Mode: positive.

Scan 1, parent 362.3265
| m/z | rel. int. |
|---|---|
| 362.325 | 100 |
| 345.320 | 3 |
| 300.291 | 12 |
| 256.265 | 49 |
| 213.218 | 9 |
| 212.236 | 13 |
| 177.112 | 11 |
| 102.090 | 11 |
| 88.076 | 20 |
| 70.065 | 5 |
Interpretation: C20H44NO4+; most likely C20H43NO4 as [M+H]+. No structure assigned. It comes off at 849 s.

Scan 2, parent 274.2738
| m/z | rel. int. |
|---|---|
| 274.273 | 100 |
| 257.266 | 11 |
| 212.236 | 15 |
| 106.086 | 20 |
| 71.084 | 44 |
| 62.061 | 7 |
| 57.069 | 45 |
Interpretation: Composition C16H36NO2+; not identified further. Estimated probability 1.00. It comes off at 851 s.
Peak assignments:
m/z 57.069 C4H9+
m/z 106.086 C4H12NO2+
m/z 212.236 C14H30N+ (loss of C2H6O2)
m/z 274.273 precursor
Chance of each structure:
Dodecyl isobutyrate, CCCCCCCCCCCCOC(=O)C(C)C as [M+NH4]+ 30%
Lauryldiethanolamine, CCCCCCCCCCCCN(CCO)CCO as [M+H]+ 9%
Dodecyl butyrate, CCCCCCCCCCCCOC(=O)CCC as [M+NH4]+ 8%
not listed 53%

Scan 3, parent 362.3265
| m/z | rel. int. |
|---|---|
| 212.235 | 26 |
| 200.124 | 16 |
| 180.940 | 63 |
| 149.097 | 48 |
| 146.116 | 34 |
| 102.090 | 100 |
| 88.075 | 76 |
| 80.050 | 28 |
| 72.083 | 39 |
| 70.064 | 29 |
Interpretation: Ion formula probably C20H44NO4+. It comes off at 849 s.

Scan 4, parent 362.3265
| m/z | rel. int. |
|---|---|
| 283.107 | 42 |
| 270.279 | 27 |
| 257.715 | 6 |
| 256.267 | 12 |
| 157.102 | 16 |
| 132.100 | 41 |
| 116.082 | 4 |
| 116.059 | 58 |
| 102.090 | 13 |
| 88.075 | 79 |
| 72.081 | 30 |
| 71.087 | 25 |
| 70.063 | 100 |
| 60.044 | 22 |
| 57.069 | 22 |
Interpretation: Composition C20H44NO4+; not identified further. It comes off at 847 s.

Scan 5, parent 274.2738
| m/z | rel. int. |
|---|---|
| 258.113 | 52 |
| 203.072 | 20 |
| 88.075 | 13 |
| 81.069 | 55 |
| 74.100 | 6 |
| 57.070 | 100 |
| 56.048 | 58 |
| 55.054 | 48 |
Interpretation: Composition C16H36NO2+; not identified further. Estimated probability 0.99. It comes off at 851 s.
Peak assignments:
m/z 55.054 C4H7+
m/z 57.070 C4H9+
m/z 81.069 C6H9+
m/z 88.075 C4H10NO+

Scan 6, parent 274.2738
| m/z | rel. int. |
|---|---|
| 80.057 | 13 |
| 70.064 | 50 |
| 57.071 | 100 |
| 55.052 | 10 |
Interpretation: [M+H]+ of C16H35NO2; a weak lead is Lauryldiethanolamine, CCCCCCCCCCCCN(CCO)CCO or something close to it. Estimated probability 0.53. It comes off at 846 s.
Peak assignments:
m/z 57.071 C4H9+
m/z 70.064 C4H8N+
Chance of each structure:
Lauryldiethanolamine, CCCCCCCCCCCCN(CCO)CCO as [M+H]+ 49%
Octyl octanoate, CCCCCCCCOC(=O)CCCCCCC as [M+NH4]+ 5%
not listed 46%

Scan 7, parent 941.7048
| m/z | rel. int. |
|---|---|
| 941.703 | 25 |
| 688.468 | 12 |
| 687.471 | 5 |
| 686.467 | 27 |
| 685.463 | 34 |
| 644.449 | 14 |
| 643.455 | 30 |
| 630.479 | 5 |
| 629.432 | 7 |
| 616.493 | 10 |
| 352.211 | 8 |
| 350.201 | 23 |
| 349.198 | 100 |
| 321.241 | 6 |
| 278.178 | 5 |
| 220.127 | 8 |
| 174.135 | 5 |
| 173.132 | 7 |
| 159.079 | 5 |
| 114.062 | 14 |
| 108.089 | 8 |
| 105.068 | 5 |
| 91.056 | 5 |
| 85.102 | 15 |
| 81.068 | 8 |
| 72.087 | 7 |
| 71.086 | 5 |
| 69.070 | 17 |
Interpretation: Small ions: 173.132 C13H17+, 85.102 C6H13+, 69.070 C5H9+. Formula: undetermined. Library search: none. It comes off at 844 s.

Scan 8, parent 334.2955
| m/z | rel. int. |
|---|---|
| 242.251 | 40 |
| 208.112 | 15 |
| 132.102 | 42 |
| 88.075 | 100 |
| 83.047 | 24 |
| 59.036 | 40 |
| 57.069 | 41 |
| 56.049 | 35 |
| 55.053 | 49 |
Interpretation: Ion formula probably C18H40NO4+. Estimated probability 0.76. It comes off at 848 s.
Peak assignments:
m/z 56.049 C3H6N+
m/z 88.075 C4H10NO+
m/z 132.102 C6H14NO2+
Chance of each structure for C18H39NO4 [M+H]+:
12-[2-[bis(2-hydroxyethyl)amino]ethoxy]dodecan-1-ol, OCCCCCCCCCCCCOCCN(CCO)CCO 18%
not listed 82%

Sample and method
Source: Tunicata
Acquired on: 6545 Q-TOF LC/MS
Preparation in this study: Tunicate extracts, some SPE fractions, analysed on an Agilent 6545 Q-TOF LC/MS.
Material: tunicate
Method: Agilent 6545 Q-TOF LC/MS
Project: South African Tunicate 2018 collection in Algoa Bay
